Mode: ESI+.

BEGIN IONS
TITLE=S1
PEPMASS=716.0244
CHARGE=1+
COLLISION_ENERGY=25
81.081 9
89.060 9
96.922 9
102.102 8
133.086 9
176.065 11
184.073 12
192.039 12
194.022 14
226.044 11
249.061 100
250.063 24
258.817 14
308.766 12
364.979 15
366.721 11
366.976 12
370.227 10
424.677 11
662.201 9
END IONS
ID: Fragments with one fitting formula: 133.086 C6H13O3+, 102.102 C4H12N3+, 89.060 C4H9O2+. Retention 0.8 min.

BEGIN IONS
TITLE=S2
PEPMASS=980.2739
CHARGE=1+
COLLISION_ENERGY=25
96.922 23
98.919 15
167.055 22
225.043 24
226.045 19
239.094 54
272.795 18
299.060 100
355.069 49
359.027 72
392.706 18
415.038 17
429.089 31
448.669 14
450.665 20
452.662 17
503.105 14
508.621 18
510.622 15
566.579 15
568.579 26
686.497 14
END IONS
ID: Reads as siloxane background ion. A better scan would help confirm this. (p = 0.90). Retention 0.8 min.

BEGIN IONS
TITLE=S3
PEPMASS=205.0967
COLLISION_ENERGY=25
85.029 13 C4H5O2+
86.032 10
132.080 2
144.081 3
145.049 3
146.061 19 C9H8NO+ (loss of C2H5NO)
159.091 4 C10H11N2+ tryptophan immonium
170.060 1
188.070 100 C11H10NO2+ (loss of NH3)
205.093 1
205.100 1
END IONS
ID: [M+H]+ of C11H12N2O2, probably Tryptophan, NC(Cc1c[nH]c2ccccc12)C(=O)O. Likely class: Indoles and derivatives. (p = 0.81) The spectrum may be mixed. Retention 0.8 min.
Candidates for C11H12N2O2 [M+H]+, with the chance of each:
Tryptophan, NC(Cc1c[nH]c2ccccc12)C(=O)O 0.81
something else 0.19

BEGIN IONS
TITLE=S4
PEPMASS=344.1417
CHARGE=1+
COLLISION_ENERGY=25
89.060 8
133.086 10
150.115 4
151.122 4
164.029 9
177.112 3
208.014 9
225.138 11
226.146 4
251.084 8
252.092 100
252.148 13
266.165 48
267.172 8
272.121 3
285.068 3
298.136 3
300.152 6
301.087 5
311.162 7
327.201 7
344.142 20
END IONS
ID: Fragments with one fitting formula: 133.086 C6H13O3+, 89.060 C4H9O2+. Retention 0.9 min.

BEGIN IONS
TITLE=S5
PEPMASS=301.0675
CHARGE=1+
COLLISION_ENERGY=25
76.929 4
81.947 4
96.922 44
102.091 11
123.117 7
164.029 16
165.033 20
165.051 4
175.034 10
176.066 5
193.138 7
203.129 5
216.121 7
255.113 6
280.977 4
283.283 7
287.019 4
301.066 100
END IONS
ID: No confident match or formula. Retention 0.9 min.

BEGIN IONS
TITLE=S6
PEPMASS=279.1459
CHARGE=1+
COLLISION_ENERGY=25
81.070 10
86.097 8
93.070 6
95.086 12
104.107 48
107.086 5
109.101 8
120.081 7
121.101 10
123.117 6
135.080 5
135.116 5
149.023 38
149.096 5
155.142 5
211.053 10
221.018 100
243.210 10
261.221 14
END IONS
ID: Fragments with one fitting formula: 123.117 C9H15+, 121.101 C9H13+, 120.081 C8H10N+, 109.101 C8H13+, 107.086 C8H11+, 104.107 C5H14NO+, 95.086 C7H11+, 93.070 C7H9+, 86.097 C5H12N+, 81.070 C6H9+. Possible markers: 104.107 (choline). The spectrum may be mixed. Retention 0.9 min.

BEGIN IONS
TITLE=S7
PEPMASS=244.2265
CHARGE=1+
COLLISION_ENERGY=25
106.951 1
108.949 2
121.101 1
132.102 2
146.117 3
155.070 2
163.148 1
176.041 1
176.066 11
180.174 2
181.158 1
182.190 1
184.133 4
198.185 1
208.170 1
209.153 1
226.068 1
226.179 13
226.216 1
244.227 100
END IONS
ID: The ion is C14H30NO2+. A better scan would help confirm this. Retention 0.9 min.

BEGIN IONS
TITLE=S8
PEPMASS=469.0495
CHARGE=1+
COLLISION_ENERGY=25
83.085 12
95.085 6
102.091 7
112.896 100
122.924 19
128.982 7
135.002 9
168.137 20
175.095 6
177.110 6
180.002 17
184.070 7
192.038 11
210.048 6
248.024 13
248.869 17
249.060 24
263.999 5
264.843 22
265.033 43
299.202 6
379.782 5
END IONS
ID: Fragments with one fitting formula: 95.085 C7H11+, 83.085 C6H11+. Retention 0.9 min.

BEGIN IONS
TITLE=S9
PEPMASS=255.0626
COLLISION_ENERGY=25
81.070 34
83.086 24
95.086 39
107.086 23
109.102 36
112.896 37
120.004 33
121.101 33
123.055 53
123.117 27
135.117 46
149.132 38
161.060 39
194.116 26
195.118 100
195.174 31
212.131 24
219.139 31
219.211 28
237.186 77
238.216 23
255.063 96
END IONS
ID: The ion is C10H16KO5+. Another ion of the same compound would help confirm this. Retention 0.9 min.

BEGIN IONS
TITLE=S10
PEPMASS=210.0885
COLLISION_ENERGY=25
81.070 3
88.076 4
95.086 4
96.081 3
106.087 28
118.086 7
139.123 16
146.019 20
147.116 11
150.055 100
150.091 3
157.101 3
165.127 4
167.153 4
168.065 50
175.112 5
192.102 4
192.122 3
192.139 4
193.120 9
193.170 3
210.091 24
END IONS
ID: Fragments with one fitting formula: 168.065 C8H10NO3+, 150.055 C8H8NO2+, 118.086 C5H12NO2+, 106.087 C4H12NO2+. Retention 0.9 min.

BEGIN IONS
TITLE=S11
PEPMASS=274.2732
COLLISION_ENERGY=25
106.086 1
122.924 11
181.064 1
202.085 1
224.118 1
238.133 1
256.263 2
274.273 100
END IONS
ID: Best ion formula, uncertain: C16H36NO2+. Retention 0.9 min.

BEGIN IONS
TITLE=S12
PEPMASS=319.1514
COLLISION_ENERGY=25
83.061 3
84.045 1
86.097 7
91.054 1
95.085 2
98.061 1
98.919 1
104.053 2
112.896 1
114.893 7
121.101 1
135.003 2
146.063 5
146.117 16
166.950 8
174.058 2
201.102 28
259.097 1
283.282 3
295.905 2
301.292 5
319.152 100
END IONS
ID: Fragments with one fitting formula: 146.117 C7H16NO2+, 95.085 C7H11+, 86.097 C5H12N+, 83.061 C4H7N2+. Possible markers: 86.097 (leucine or isoleucine immonium). Retention 0.9 min.

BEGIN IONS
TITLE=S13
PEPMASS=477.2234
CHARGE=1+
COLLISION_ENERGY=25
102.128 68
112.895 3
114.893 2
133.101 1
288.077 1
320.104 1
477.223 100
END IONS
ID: Fragments with one fitting formula: 102.128 C6H16N+. Retention 1.0 min.

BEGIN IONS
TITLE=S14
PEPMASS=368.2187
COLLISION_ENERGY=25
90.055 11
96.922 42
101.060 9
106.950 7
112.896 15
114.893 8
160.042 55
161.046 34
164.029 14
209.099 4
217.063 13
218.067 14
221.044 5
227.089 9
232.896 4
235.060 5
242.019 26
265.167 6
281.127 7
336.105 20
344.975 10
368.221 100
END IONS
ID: Fragments with one fitting formula: 101.060 C5H9O2+, 90.055 C3H8NO2+. Retention 1.0 min.

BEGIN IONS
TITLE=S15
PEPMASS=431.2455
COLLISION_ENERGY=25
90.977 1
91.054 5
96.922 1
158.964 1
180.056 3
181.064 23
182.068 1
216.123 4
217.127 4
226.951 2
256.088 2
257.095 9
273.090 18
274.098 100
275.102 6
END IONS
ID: The ion is C21H36NO8+. The selected precursor is its M+1 isotope peak. The spectrum may be mixed. Retention 1.0 min.

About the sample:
Species: Homo sapiens
Acquired on: ABI Sciex 6600 TripleTOF
Sample: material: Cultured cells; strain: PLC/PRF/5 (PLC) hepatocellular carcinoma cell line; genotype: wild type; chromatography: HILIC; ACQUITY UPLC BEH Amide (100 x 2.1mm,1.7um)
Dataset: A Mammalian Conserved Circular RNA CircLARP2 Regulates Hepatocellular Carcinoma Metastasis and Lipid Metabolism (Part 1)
